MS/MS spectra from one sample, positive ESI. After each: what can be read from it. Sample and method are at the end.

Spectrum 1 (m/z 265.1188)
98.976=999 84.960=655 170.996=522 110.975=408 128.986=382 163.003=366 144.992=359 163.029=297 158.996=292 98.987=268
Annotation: Likely calcium adduct ion: CaC7H21N4O4+. Estimated probability 0.75. Observed at 18 s.

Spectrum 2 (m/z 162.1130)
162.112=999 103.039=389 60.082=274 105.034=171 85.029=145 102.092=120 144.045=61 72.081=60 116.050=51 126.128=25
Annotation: Fragments with one fitting formula: 103.039 C4H7O3+, 72.081 C4H10N+, 60.082 C3H10N+. Formula: undetermined. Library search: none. Observed at 18 s.

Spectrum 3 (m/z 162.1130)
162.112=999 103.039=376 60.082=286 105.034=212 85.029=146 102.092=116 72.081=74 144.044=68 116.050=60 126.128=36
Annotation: Fragments with one fitting formula: 103.039 C4H7O3+, 72.081 C4H10N+, 60.082 C3H10N+. Formula: undetermined. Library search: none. Observed at 19 s.

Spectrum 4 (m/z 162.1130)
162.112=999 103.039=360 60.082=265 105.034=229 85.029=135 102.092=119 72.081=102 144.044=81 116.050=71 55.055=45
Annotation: Fragments with one fitting formula: 103.039 C4H7O3+, 72.081 C4H10N+, 60.082 C3H10N+, 55.055 C4H7+. Formula: undetermined. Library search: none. Observed at 20 s.

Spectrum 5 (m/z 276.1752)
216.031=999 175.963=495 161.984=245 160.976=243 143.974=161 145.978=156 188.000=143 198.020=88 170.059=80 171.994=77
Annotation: Likely inorganic or metal-containing ion. This scan alone may not settle the call. Estimated probability 0.78. Observed at 20 s.

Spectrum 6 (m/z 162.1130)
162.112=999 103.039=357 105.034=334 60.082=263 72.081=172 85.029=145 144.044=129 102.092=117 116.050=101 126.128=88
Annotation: Fragments with one fitting formula: 103.039 C4H7O3+, 72.081 C4H10N+, 60.082 C3H10N+. Formula: undetermined. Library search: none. Observed at 20 s.

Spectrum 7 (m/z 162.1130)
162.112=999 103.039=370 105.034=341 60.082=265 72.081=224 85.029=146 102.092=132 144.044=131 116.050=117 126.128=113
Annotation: Fragments with one fitting formula: 103.039 C4H7O3+, 72.081 C4H10N+, 60.082 C3H10N+. Formula: undetermined. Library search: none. Observed at 21 s.

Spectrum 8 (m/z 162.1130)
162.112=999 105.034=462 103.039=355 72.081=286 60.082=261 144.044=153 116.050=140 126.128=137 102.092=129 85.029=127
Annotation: Fragments with one fitting formula: 103.039 C4H7O3+, 72.081 C4H10N+, 60.082 C3H10N+. Formula: undetermined. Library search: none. Observed at 21 s.

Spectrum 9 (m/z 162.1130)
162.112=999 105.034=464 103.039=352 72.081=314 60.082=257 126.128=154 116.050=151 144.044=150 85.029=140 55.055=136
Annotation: Fragments with one fitting formula: 103.039 C4H7O3+, 72.081 C4H10N+, 60.082 C3H10N+, 55.055 C4H7+. Formula: undetermined. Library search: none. Observed at 22 s.

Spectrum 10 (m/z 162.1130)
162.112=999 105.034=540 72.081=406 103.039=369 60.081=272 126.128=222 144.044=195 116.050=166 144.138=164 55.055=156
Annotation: Fragments with one fitting formula: 103.039 C4H7O3+, 72.081 C4H10N+, 60.081 C3H10N+, 55.055 C4H7+. Formula: undetermined. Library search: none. Observed at 23 s.

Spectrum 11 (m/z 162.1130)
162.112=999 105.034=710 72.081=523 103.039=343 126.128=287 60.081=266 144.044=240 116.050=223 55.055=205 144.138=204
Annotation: Fragments with one fitting formula: 103.039 C4H7O3+, 72.081 C4H10N+, 60.081 C3H10N+, 55.055 C4H7+. Formula: undetermined. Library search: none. Observed at 23 s.

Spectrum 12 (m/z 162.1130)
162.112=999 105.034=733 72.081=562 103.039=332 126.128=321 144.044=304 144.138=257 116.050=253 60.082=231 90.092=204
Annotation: Fragments with one fitting formula: 103.039 C4H7O3+, 90.092 C4H12NO+, 72.081 C4H10N+, 60.082 C3H10N+. Formula: undetermined. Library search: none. Observed at 24 s.

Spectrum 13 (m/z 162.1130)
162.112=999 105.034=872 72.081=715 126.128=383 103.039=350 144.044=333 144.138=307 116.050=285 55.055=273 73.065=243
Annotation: Fragments with one fitting formula: 103.039 C4H7O3+, 72.081 C4H10N+, 55.055 C4H7+. Formula: undetermined. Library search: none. Observed at 25 s.

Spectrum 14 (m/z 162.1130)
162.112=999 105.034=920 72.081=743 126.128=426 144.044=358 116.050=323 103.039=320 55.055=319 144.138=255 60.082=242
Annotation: Fragments with one fitting formula: 103.039 C4H7O3+, 72.081 C4H10N+, 60.082 C3H10N+, 55.055 C4H7+. Formula: undetermined. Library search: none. Observed at 25 s.

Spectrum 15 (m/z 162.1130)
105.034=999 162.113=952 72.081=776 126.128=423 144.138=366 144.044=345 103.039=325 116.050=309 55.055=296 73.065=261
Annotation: Fragments with one fitting formula: 103.039 C4H7O3+, 72.081 C4H10N+, 55.055 C4H7+. Formula: undetermined. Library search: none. Observed at 26 s.

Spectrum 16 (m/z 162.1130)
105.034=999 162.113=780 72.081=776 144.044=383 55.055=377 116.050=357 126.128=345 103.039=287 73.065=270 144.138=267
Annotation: Fragments with one fitting formula: 103.039 C4H7O3+, 72.081 C4H10N+, 55.055 C4H7+. Formula: undetermined. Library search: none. Observed at 26 s.

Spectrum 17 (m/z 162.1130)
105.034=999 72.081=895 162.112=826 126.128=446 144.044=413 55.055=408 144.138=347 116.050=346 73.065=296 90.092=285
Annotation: Fragments with one fitting formula: 90.092 C4H12NO+, 72.081 C4H10N+, 55.055 C4H7+. Formula: undetermined. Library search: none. Observed at 27 s.

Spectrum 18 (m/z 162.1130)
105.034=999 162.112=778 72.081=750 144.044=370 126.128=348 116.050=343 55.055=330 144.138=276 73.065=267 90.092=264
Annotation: Fragments with one fitting formula: 90.092 C4H12NO+, 72.081 C4H10N+, 55.055 C4H7+. Formula: undetermined. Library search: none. Observed at 28 s.

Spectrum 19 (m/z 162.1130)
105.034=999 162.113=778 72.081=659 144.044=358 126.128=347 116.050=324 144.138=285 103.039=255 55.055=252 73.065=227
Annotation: Fragments with one fitting formula: 103.039 C4H7O3+, 72.081 C4H10N+, 55.055 C4H7+. Formula: undetermined. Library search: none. Observed at 28 s.

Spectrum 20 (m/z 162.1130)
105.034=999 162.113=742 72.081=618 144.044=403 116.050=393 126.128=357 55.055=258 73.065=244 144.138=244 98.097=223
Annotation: Fragments with one fitting formula: 98.097 C6H12N+, 72.081 C4H10N+, 55.055 C4H7+. Formula: undetermined. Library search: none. Observed at 29 s.

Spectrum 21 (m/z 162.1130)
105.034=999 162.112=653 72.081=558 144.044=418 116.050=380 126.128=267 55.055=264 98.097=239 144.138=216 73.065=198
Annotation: Fragments with one fitting formula: 98.097 C6H12N+, 73.065 C4H9O+, 72.081 C4H10N+, 55.055 C4H7+. Formula: undetermined. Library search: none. Observed at 29 s.

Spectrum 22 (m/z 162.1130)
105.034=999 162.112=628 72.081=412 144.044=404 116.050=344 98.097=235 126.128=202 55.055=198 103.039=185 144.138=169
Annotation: Fragments with one fitting formula: 103.039 C4H7O3+, 98.097 C6H12N+, 72.081 C4H10N+, 55.055 C4H7+. Formula: undetermined. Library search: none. Observed at 30 s.

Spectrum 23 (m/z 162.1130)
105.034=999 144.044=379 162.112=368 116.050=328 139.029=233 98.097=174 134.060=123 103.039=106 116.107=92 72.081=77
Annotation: Fragments with one fitting formula: 103.039 C4H7O3+, 98.097 C6H12N+, 72.081 C4H10N+. Formula: undetermined. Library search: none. Observed at 34 s.

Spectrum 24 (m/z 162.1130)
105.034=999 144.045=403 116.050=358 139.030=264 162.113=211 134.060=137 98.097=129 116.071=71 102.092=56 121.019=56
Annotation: Fragments with one fitting formula: 116.071 C5H10NO2+, 98.097 C6H12N+. Formula: undetermined. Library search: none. Observed at 38 s.

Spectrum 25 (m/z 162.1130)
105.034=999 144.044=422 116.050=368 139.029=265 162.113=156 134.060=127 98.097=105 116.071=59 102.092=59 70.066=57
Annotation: Fragments with one fitting formula: 116.071 C5H10NO2+, 98.097 C6H12N+, 70.066 C4H8N+. Formula: undetermined. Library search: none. Observed at 39 s.

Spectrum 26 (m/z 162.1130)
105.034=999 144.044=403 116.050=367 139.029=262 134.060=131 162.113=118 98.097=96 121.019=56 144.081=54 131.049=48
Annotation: Fragments with one fitting formula: 98.097 C6H12N+. Formula: undetermined. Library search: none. Observed at 43 s.

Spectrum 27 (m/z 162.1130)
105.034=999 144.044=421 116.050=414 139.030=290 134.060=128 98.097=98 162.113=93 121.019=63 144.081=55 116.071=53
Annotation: Fragments with one fitting formula: 116.071 C5H10NO2+, 98.097 C6H12N+. Formula: undetermined. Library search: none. Observed at 44 s.

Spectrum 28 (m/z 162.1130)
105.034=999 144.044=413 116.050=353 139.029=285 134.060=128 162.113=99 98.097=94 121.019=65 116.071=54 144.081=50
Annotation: Fragments with one fitting formula: 116.071 C5H10NO2+, 98.097 C6H12N+. Formula: undetermined. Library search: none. Observed at 44 s.

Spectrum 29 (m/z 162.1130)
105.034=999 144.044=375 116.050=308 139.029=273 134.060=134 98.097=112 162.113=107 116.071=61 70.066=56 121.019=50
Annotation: Fragments with one fitting formula: 116.071 C5H10NO2+, 98.097 C6H12N+, 70.066 C4H8N+. Formula: undetermined. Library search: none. Observed at 45 s.

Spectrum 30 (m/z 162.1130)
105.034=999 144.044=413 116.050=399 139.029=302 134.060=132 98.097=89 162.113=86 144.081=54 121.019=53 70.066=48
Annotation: Fragments with one fitting formula: 98.097 C6H12N+. Formula: undetermined. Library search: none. Observed at 46 s.

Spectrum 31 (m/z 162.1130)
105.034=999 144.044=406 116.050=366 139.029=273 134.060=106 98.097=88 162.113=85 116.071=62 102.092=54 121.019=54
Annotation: Fragments with one fitting formula: 116.071 C5H10NO2+, 98.097 C6H12N+. Formula: undetermined. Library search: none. Observed at 47 s.

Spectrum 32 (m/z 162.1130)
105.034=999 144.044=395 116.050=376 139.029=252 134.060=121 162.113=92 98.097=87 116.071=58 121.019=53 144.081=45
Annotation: Fragments with one fitting formula: 116.071 C5H10NO2+, 98.097 C6H12N+. Formula: undetermined. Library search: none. Observed at 48 s.

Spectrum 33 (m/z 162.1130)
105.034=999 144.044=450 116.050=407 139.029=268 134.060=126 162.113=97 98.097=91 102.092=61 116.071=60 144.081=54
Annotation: Fragments with one fitting formula: 116.071 C5H10NO2+, 98.097 C6H12N+. Formula: undetermined. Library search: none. Observed at 48 s.

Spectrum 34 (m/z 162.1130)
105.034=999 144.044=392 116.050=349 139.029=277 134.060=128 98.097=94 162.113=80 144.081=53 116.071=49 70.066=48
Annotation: Fragments with one fitting formula: 98.097 C6H12N+. Formula: undetermined. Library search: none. Observed at 49 s.

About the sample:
Mass spectrometer: Q Exactive Plus
Method: positive mode, Q Exactive Plus
Run type: blank
Title: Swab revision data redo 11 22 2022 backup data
